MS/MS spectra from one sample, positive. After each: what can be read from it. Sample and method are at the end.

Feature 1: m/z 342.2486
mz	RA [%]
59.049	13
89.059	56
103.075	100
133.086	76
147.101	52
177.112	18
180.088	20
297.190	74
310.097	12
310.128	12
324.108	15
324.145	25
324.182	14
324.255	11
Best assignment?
Likely formula C15H32O7 ([M+NH4]+, ion C15H36NO7+). Estimated probability 0.77. Eluted at 199 s.
Peak assignments: 297.190 = C13H29O7+ loss of C2H7N | 177.112 = C8H17O4+ | 147.101 = C7H15O3+ | 133.086 = C6H13O3+ | 103.075 = C5H11O2+ | 89.059 = C4H9O2+ | 59.049 = C3H7O+

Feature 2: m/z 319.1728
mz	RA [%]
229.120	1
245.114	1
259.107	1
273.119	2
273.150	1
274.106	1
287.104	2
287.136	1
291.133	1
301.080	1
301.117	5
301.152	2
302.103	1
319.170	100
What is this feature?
Likely calcium adduct ion: CaC13H31N2O2S+. Estimated probability 0.63. Eluted at 201 s.

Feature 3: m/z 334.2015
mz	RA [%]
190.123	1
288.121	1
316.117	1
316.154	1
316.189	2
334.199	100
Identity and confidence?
Likely formula C19H27NO4 ([M+H]+, ion C19H28NO4+). Eluted at 201 s.

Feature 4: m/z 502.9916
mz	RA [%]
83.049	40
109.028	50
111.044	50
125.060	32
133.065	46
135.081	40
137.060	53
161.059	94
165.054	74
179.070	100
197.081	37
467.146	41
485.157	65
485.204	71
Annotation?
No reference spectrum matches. No formula scored well. Small ions: 109.028 C6H5O2+, 83.049 C5H7O+. Eluted at 203 s.

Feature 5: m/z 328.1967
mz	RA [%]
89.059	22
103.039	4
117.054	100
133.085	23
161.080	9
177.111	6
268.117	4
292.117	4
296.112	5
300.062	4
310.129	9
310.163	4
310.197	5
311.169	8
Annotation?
[M+NH4]+ of C13H26O8, probably COC(=O)COCCOCCOCCOCCOCCO. Estimated probability 0.71. Eluted at 203 s.
Peak assignments: 311.169 = C13H27O8+ loss of NH3 | 177.111 = C8H17O4+ from *CCOCCOCCOCCO | 161.080 = C7H13O4+ | 133.085 = C6H13O3+ from *CCOCCOCCO | 117.054 = C5H9O3+ | 89.059 = C4H9O2+ from *CCOCCO
Candidates for C13H26O8 [M+NH4]+, with the chance of each: COC(=O)COCCOCCOCCOCCOCCO 0.71 | other 0.29

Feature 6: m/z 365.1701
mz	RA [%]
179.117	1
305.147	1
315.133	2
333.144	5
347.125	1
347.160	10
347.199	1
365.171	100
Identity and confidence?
Likely formula C18H24N2O6 ([M+H]+, ion C18H25N2O6+). Estimated probability 0.78. Eluted at 206 s.
Peak assignments: 365.171 = precursor | 347.160 = C18H23N2O5+ loss of H2O | 315.133 = C17H19N2O4+ loss of CH6O2 | 305.147 = C16H21N2O4+ loss of C2H4O2 | 179.117 = C10H15N2O+

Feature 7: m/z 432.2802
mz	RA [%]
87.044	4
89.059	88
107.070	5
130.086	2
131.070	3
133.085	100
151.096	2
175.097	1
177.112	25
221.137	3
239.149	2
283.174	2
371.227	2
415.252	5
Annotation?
[M+NH4]+ of C18H38O10, probably Nonaethylene glycol, OCCOCCOCCOCCOCCOCCOCCOCCOCCO. Likely class: Organooxygen compounds. Estimated probability 0.88. Eluted at 209 s.
Peak assignments: 415.252 = C18H39O10+ loss of NH3 | 177.112 = C8H17O4+ from *CCOCCOCCOCCO | 133.085 = C6H13O3+ from *CCOCCOCCO | 107.070 = C4H11O3+ from *OCCOCCO | 89.059 = C4H9O2+ from *CCOCCO | 87.044 = C4H7O2+
Candidates for C18H38O10 [M+NH4]+, with the chance of each: Nonaethylene glycol, OCCOCCOCCOCCOCCOCCOCCOCCOCCO 0.88 | other 0.12

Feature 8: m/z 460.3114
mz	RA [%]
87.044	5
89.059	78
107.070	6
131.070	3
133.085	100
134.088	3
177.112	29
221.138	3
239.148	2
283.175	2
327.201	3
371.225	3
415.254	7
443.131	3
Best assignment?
Tentatively PEG-10EO, CCOCCOCCOCCOCCOCCOCCOCCOCCOCCO (C20H42O10, [M+NH4]+). Estimated probability 0.54. Eluted at 209 s.
Peak assignments: 177.112 = C8H17O4+ | 133.085 = C6H13O3+ | 107.070 = C4H11O3+ | 89.059 = C4H9O2+ | 87.044 = C4H7O2+
Candidates for C20H42O10 [M+NH4]+, with the chance of each: PEG-10EO, CCOCCOCCOCCOCCOCCOCCOCCOCCOCCO 0.54 | other 0.46

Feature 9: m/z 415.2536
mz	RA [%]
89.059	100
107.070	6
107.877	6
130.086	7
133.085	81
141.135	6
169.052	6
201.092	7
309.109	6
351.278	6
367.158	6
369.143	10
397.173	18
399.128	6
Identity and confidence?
Tentatively Nonaethylene glycol, OCCOCCOCCOCCOCCOCCOCCOCCOCCO (C18H38O10, [M+H]+). A better scan would help confirm this. Estimated probability 0.56. Eluted at 209 s.
Peak assignments: 133.085 = C6H13O3+ | 107.070 = C4H11O3+ | 89.059 = C4H9O2+
Candidates for C18H38O10 [M+H]+, with the chance of each: Nonaethylene glycol, OCCOCCOCCOCCOCCOCCOCCOCCOCCO 0.56 | other 0.44

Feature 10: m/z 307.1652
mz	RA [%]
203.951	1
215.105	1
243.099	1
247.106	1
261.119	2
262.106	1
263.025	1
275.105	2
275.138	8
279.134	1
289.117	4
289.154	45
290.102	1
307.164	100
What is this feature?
Likely formula C16H22N2O4 ([M+H]+, ion C16H23N2O4+). Estimated probability 0.87. Eluted at 211 s.
Peak assignments: 307.164 = precursor | 289.154 = C16H21N2O3+ loss of H2O | 275.138 = C15H19N2O3+ loss of CH4O

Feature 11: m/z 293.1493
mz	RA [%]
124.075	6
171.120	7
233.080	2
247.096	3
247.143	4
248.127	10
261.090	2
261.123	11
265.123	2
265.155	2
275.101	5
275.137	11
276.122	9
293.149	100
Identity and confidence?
Likely formula C15H20N2O4 ([M+H]+, ion C15H21N2O4+). Estimated probability 0.71. Eluted at 213 s.
Peak assignments: 293.149 = precursor | 276.122 = C15H18NO4+ loss of NH3 | 275.137 = C15H19N2O3+ loss of H2O | 261.123 = C14H17N2O3+ loss of CH4O | 248.127 = C14H18NO3+ loss of CH3NO | 247.143 = C14H19N2O2+ loss of CH2O2 | 247.096 = C14H15O4+ loss of CH6N2 | 233.080 = C13H13O4+ loss of C2H8N2 | 124.075 = C7H10NO+
Candidates for C15H20N2O4 [M+H]+, with the chance of each: Bripiodionen, CC(C)C1OC(=C2C(=O)C(CC(N)=O)N=C2O)C=CC1C 0.11 | Epiderstatin, CC1CC(C)C(O)=NC1=CC(=O)CC1CC(=O)N=C(O)C1 0.09 | other 0.80

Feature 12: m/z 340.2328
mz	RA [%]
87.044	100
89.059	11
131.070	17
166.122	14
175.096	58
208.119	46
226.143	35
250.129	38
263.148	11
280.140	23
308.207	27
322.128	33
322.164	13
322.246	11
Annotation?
Tentative composition C15H34NO7+. A better scan would help confirm this. Estimated probability 0.75. Eluted at 217 s.
Peak assignments: 263.148 = C12H23O6+ loss of C3H11NO | 226.143 = C12H20NO3+ | 175.096 = C8H15O4+ | 166.122 = C10H16NO+ | 131.070 = C6H11O3+ | 89.059 = C4H9O2+ | 87.044 = C4H7O2+

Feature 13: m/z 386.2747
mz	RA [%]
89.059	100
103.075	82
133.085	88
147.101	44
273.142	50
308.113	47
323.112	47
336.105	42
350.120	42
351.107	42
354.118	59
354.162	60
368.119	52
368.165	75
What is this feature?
Ion formula C17H40NO8+; adduct and structure open. A better scan would help confirm this. Eluted at 217 s.

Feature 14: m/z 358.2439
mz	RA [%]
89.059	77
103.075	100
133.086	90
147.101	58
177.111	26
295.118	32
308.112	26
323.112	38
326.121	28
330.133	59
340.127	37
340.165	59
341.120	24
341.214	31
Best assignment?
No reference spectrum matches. No formula scored well. Small ions: 147.101 C7H15O3+, 133.086 C6H13O3+, 103.075 C5H11O2+, 89.059 C4H9O2+. Commonly read as 133.086 (polyethylene glycol unit), 89.059 (polyethylene glycol unit), though other structures fit. Eluted at 218 s.

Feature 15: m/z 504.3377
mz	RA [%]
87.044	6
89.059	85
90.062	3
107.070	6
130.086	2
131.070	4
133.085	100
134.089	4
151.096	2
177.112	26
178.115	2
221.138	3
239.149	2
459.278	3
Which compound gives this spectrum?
Tentatively CCOCCOCCOCCOCCOCCOCCOCCOCCOCCOCCO (C22H46O11, [M+NH4]+). Estimated probability 0.64. Eluted at 221 s.
Peak assignments: 177.112 = C8H17O4+ | 133.085 = C6H13O3+ | 107.070 = C4H11O3+ | 89.059 = C4H9O2+ | 87.044 = C4H7O2+
Candidates for C22H46O11 [M+NH4]+, with the chance of each: CCOCCOCCOCCOCCOCCOCCOCCOCCOCCOCCO 0.64 | OCCOCCOCCOCCOCCCCOCCOCCOCCOCCOCCO 0.03 | other 0.33

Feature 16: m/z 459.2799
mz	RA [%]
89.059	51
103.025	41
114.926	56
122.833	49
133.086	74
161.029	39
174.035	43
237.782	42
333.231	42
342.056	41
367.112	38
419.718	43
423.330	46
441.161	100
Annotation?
Tentative composition C20H43O11+. Eluted at 221 s.

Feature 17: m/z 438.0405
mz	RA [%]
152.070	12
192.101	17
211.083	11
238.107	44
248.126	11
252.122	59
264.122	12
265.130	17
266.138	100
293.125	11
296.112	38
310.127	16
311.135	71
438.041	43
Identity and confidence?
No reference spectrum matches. No formula scored well. Small ions: 152.070 C8H10NO2+. Eluted at 222 s.

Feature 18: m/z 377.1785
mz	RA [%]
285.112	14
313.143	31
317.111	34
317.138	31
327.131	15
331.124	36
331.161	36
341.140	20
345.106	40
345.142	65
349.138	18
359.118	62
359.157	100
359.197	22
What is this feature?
Likely metal adduct ion. Estimated probability 0.63. Eluted at 222 s.

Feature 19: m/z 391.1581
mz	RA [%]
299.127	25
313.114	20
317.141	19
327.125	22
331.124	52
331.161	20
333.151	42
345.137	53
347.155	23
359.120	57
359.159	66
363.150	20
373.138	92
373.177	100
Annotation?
Tentative composition C15H28NaO10+. A better scan would help confirm this. Eluted at 226 s.

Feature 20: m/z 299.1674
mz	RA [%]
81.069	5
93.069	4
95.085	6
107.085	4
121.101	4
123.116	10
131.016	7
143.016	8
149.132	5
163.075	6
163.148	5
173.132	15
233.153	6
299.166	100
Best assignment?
Tentative composition C16H27O3S+. Estimated probability 0.75. Eluted at 230 s.
Peak assignments: 299.166 = precursor | 233.153 = C15H21O2+ loss of CH6OS | 173.132 = C13H17+ | 163.148 = C12H19+ | 163.075 = C10H11O2+ | 149.132 = C11H17+ | 143.016 = C6H7O2S+ | 131.016 = C5H7O2S+ | 123.116 = C9H15+ | 121.101 = C9H13+ | 107.085 = C8H11+ | 95.085 = C7H11+ | 93.069 = C7H9+ | 81.069 = C6H9+

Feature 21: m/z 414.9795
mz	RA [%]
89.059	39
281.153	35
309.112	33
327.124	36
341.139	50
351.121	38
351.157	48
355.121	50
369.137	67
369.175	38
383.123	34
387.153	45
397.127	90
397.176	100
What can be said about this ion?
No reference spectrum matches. No formula scored well. Small ions: 89.059 C4H9O2+. Commonly read as 89.059 (polyethylene glycol unit), though other structures fit. Eluted at 231 s.

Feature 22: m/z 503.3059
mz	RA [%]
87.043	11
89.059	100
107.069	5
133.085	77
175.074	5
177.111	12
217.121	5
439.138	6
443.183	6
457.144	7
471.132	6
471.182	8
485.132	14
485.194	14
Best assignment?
[M+H]+ of C22H46O12, probably undecaethylene glycol, OCCOCCOCCOCCOCCOCCOCCOCCOCCOCCOCCO. Estimated probability 0.83. Eluted at 233 s.
Peak assignments: 217.121 = C14H17O2+ | 177.111 = C8H17O4+ from *CCOCCOCCOCCO | 175.074 = C11H11O2+ | 133.085 = C6H13O3+ from *CCOCCOCCO | 107.069 = C4H11O3+ from *OCCOCCO | 89.059 = C4H9O2+ from *CCOCCO | 87.043 = C4H7O2+
Candidates for C22H46O12 [M+H]+, with the chance of each: undecaethylene glycol, OCCOCCOCCOCCOCCOCCOCCOCCOCCOCCOCCO 0.83 | other 0.17

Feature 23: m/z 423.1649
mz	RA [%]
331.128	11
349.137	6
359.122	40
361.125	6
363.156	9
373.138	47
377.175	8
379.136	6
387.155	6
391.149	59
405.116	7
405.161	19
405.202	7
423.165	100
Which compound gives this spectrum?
Ion formula C21H27O9+; adduct and structure open. A better scan would help confirm this. Eluted at 235 s.

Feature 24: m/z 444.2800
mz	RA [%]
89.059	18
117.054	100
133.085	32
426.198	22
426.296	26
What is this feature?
Likely formula C19H38O10 ([M+NH4]+, ion C19H42NO10+). Likely class: Carboxylic acids and derivatives. A better scan would help confirm this. Estimated probability 0.89. Eluted at 236 s.
Peak assignments: 133.085 = C6H13O3+ | 117.054 = C5H9O3+ | 89.059 = C4H9O2+
Candidates for C19H38O10 [M+NH4]+, with the chance of each: CCOC(=O)CCOCCOCCOCCOCCOCCOCCOCCO 0.29 | CCOCCOCCOCCOCCOCCOCCOCCOCC(=O)OC 0.18 | other 0.53

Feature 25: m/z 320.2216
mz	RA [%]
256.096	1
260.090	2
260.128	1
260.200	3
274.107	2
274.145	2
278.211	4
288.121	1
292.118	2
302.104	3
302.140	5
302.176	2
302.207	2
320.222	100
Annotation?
Likely formula C19H29NO3 ([M+H]+, ion C19H30NO3+). Eluted at 236 s.

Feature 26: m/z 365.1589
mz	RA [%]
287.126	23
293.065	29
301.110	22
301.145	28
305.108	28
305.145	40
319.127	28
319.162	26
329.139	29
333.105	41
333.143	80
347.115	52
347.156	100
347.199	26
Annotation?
Likely metal adduct ion. Estimated probability 0.70. Eluted at 238 s.

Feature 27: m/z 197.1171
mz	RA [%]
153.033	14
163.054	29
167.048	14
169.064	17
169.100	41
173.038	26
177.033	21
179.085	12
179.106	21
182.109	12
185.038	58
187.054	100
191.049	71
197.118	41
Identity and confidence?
Ion formula C11H17O3+; adduct and structure open. A better scan would help confirm this. Eluted at 240 s.

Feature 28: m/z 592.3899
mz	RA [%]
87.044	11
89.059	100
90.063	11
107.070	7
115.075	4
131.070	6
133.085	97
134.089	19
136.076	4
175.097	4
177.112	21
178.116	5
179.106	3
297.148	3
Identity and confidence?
Likely formula C26H54O13 ([M+NH4]+, ion C26H58NO13+). Estimated probability 0.75. Eluted at 241 s.
Peak assignments: 177.112 = C8H17O4+ | 133.085 = C6H13O3+ | 131.070 = C6H11O3+ | 107.070 = C4H11O3+ | 89.059 = C4H9O2+ | 87.044 = C4H7O2+
Candidates for C26H54O13 [M+NH4]+, with the chance of each: CCOCCOCCOCCOCCOCCOCCOCCOCCOCCOCCOCCOCCO 0.43 | OCCOCCOCCOCCOCCOCCCCOCCOCCOCCOCCOCCOCCO 0.05 | other 0.52

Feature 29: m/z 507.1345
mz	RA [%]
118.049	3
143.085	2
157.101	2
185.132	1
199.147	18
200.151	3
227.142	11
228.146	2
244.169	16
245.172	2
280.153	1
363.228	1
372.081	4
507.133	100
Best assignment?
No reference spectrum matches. No formula scored well. Small ions: 157.101 C12H13+, 143.085 C11H11+, 118.049 C4H8NO3+. Eluted at 241 s.

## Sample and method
Source given for the study: environmental samples
Mass spectrometer: LTQ Orbitrap Elite
Extract: PPL solid-phase extraction
Latitude and longitude as deposited: 32.58 N, 117.14 W
Material: seawater or river water
Method: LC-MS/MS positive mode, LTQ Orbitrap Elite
Site: Imperial Beach
Setting: pier ocean water
Data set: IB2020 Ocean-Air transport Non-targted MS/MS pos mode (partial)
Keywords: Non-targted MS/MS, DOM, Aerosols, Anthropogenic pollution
